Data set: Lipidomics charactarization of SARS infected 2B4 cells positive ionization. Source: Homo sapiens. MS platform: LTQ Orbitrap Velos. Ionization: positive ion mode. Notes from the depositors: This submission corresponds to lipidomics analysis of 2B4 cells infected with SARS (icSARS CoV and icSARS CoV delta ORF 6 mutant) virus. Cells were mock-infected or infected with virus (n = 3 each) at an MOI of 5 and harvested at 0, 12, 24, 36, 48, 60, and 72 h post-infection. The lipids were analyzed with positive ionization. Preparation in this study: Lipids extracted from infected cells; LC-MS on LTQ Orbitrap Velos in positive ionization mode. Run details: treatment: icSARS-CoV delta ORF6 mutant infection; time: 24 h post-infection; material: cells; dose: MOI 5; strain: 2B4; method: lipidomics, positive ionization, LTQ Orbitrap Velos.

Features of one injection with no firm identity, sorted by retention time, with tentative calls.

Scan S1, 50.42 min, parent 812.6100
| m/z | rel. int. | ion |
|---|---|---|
| 184.0282 | 100 |  |
| 185.0107 | 9 |  |
| 627.5798 | 63 | C39H80O3P+ |
| 628.5546 | 8 |  |
| 629.5769 | 4 |  |
| 751.5889 | 4 |  |
| 752.5912 | 39 | C44H83NO6P+ (C2H4O2 lost) |
| 753.5975 | 20 | C44H84NO6P+• |
| 793.7343 | 3 |  |
| 794.7091 | 8 |  |
Call: Best ion formula, uncertain: C46H87NO8P+. A better scan would help confirm this. Confidence 0.77.

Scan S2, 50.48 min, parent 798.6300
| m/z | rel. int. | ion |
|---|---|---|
| 184.0001 | 100 | C3H7NO6P+ |
| 184.9791 | 11 |  |
| 657.5891 | 23 | C40H82O4P+ |
| 755.5353 | 6 |  |
Call: Best ion formula, uncertain: C46H89NO7P+. Confidence 0.72.

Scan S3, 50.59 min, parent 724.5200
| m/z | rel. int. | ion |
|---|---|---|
| 361.2825 | 32 |  |
| 364.2599 | 100 | C25H34NO+ |
| 681.5451 | 6 |  |
| 706.5674 | 16 |  |
Call: Best ion formula, uncertain: C41H75NO7P+. Class: Glycerophospholipids. Confidence 0.83.

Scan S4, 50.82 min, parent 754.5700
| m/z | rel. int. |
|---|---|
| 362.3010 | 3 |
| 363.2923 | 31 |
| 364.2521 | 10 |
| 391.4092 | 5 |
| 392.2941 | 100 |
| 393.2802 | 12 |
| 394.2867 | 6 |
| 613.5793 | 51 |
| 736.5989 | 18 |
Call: Best ion formula, uncertain: C43H81NO7P+. A better scan would help confirm this.

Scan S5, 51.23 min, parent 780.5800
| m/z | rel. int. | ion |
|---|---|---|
| 184.0523 | 6 |  |
| 364.2759 | 36 |  |
| 388.3196 | 8 |  |
| 389.3280 | 7 |  |
| 390.3026 | 20 |  |
| 391.3427 | 7 |  |
| 392.3159 | 18 |  |
| 393.3324 | 23 | C25H45O3+ |
| 394.3220 | 12 |  |
| 417.3769 | 19 |  |
| 418.3270 | 11 | C26H44NO3+ |
| 639.6257 | 100 | C44H81NO+• |
| 721.5522 | 5 |  |
| 762.6614 | 18 |  |
Call: Best ion formula, uncertain: C45H83NO7P+. A better scan would help confirm this. Confidence 0.68.

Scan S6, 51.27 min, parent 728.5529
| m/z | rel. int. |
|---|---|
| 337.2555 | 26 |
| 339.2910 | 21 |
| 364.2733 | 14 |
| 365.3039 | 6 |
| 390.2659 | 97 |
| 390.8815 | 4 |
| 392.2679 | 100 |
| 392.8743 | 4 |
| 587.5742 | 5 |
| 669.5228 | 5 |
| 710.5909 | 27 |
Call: Best ion formula, uncertain: C41H79NO7P+. A better scan would help confirm this. Confidence 0.87.

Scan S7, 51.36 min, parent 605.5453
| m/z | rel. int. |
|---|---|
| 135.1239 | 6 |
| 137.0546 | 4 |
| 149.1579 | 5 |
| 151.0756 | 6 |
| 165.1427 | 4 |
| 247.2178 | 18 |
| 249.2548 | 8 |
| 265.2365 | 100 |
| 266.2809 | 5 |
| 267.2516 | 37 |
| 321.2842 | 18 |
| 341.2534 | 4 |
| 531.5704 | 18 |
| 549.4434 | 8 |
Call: Ion formula C39H73O4+; adduct and structure open. A better scan would help confirm this.

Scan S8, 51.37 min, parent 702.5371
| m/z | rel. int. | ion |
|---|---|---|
| 339.3073 | 26 |  |
| 364.2603 | 100 | C25H34NO+ |
| 392.3190 | 4 |  |
| 684.6050 | 15 |  |
Call: Best ion formula, uncertain: C39H77NO7P+. Class: Glycerophospholipids. A better scan would help confirm this. Confidence 0.80.

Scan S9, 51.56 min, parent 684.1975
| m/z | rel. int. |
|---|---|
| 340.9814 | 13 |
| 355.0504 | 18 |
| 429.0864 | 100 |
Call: Reads as siloxane background ion. A better scan would help confirm this. Confidence 0.93.

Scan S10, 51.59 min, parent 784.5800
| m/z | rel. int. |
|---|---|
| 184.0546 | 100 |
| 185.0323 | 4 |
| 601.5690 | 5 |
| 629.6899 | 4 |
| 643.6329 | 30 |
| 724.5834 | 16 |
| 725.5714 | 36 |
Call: Best ion formula, uncertain: C44H83NO8P+. Some main peaks are unassigned, so the spectrum may be mixed.

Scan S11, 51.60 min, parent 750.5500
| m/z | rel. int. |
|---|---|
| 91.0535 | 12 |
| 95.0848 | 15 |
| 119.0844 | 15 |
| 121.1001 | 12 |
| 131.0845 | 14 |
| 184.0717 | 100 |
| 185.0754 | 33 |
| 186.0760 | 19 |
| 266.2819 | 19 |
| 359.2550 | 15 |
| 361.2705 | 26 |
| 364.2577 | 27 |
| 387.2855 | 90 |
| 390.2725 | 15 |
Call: Small ions: 131.0845 C10H11+, 121.1001 C9H13+, 119.0844 C9H11+, 95.0848 C7H11+, 91.0535 C7H7+. Formula: undetermined. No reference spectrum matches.

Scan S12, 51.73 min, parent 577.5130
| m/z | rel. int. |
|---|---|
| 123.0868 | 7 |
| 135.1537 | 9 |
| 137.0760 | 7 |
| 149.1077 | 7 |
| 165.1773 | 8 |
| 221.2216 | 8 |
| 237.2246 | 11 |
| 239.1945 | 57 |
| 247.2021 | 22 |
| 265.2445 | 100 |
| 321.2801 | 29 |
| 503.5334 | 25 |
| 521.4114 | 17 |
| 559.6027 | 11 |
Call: Ion formula C37H69O4+; adduct and structure open. A better scan would help confirm this.

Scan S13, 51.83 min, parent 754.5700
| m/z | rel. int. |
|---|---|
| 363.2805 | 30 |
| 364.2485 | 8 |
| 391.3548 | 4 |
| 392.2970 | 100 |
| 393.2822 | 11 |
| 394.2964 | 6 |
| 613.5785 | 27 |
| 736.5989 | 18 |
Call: Best ion formula, uncertain: C43H81NO7P+.

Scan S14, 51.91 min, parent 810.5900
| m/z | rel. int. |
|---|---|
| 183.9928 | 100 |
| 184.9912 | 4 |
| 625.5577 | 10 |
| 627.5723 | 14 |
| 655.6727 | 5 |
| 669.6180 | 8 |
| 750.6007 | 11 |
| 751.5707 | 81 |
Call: Best ion formula, uncertain: C46H85NO8P+. A better scan would help confirm this. Confidence 0.50.

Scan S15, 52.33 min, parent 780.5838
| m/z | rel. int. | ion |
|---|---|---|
| 389.3165 | 40 | C29H41+ |
| 392.2905 | 100 |  |
| 639.5808 | 7 |  |
| 762.6288 | 13 |  |
Call: Best ion formula, uncertain: C45H83NO7P+.

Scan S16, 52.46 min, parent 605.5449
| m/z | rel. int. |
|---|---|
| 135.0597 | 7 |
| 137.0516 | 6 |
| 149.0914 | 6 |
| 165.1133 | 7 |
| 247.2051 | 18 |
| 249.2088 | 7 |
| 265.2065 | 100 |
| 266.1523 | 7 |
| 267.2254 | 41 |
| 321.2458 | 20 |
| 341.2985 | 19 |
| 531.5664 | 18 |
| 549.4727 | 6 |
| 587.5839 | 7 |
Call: Best ion formula, uncertain: C39H73O4+. A better scan would help confirm this.

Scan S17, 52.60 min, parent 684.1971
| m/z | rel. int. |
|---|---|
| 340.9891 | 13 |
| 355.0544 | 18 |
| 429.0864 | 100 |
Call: Reads as siloxane background ion. A better scan would help confirm this. Confidence 0.93.

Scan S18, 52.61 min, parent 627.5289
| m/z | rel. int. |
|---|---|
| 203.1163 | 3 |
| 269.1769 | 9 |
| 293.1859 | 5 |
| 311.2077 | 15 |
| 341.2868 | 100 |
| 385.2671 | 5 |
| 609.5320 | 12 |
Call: Ion formula C41H71O4+; adduct and structure open. A better scan would help confirm this.

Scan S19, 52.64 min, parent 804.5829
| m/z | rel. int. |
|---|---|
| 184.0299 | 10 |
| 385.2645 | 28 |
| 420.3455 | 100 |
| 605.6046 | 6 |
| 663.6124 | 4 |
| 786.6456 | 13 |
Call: Ion formula C47H83NO7P+; adduct and structure open. A better scan would help confirm this.

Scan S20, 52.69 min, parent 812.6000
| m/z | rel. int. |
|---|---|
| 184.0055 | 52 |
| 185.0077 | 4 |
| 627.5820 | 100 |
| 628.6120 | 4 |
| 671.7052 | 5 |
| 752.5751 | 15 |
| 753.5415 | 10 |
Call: Best ion formula, uncertain: C46H85NO8P+. What was isolated is the M+2 isotope of that ion. Confidence 0.60.

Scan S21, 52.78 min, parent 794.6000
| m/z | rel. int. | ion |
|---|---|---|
| 184.0513 | 100 |  |
| 185.0184 | 3 |  |
| 406.3300 | 4 |  |
| 526.3670 | 5 |  |
| 614.6454 | 5 |  |
| 639.6300 | 10 |  |
| 653.6166 | 100 | C45H81O2+ |
| 735.5985 | 94 | C45H84O5P+ (CHNO2 lost) |
Call: Best ion formula, uncertain: C46H85NO7P+. Class: Glycerophospholipids. A better scan would help confirm this. Confidence 0.79.

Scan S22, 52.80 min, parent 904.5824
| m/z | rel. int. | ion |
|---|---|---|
| 603.8328 | 8 |  |
| 605.7078 | 9 |  |
| 721.6655 | 7 |  |
| 768.5847 | 30 | C44H83NO7P+ |
| 772.6747 | 27 |  |
| 773.6290 | 100 |  |
| 774.3199 | 8 |  |
| 782.6654 | 10 |  |
| 784.7507 | 11 |  |
| 822.6511 | 10 |  |
| 858.3382 | 7 |  |
| 886.7332 | 30 |  |
| 887.7971 | 39 |  |
| 904.5851 | 43 | C47H87NO13P+ (precursor) |
Call: Best ion formula, uncertain: C47H87NO13P+. Confidence 0.58.

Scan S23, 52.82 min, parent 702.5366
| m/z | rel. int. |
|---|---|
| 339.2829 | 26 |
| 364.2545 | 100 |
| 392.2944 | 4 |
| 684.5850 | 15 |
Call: Ion formula C39H77NO7P+; adduct and structure open.

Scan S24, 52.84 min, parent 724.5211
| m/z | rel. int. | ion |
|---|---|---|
| 361.2541 | 31 |  |
| 364.2244 | 100 | C24H30NO2+ |
| 364.8471 | 5 |  |
| 681.5161 | 5 | C40H74O6P+ (HNCO lost) |
| 706.5522 | 16 |  |
Call: Best ion formula, uncertain: C41H75NO7P+. A better scan would help confirm this. Confidence 0.82.

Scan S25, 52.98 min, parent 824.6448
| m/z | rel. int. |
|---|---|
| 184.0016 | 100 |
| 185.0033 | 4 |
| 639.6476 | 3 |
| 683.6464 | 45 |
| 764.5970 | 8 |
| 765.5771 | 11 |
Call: Best ion formula, uncertain: C48H91NO7P+. A better scan would help confirm this. Confidence 0.80.

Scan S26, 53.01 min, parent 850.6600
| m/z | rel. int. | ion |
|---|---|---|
| 184.0267 | 100 | C8H9O3P+• |
| 184.9804 | 7 |  |
| 651.6398 | 8 | C46H83O+ |
| 709.6763 | 8 |  |
Call: Tentatively the lipid PC 42:3 (C50H94NO8P, [M+H-H2O]+). A better scan would help confirm this. Confidence 0.67.

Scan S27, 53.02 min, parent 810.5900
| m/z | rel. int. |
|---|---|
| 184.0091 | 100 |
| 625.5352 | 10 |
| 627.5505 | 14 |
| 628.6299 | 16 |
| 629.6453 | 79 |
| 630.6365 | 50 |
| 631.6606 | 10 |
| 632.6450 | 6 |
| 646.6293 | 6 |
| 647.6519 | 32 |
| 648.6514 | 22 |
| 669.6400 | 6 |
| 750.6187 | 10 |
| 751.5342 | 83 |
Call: Best ion formula, uncertain: C46H85NO8P+. A better scan would help confirm this.

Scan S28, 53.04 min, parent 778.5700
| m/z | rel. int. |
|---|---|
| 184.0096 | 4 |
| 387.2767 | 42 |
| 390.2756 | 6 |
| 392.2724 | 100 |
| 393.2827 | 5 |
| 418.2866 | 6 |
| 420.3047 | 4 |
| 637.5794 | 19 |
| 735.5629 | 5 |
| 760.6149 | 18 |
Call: Best ion formula, uncertain: C45H81NO7P+. A better scan would help confirm this.

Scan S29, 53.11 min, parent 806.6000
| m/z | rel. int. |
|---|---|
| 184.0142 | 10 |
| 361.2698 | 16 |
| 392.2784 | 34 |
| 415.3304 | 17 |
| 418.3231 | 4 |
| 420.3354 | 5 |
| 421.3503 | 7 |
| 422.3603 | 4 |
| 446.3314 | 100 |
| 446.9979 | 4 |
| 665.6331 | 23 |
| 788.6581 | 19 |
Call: Best ion formula, uncertain: C47H85NO7P+. A better scan would help confirm this.
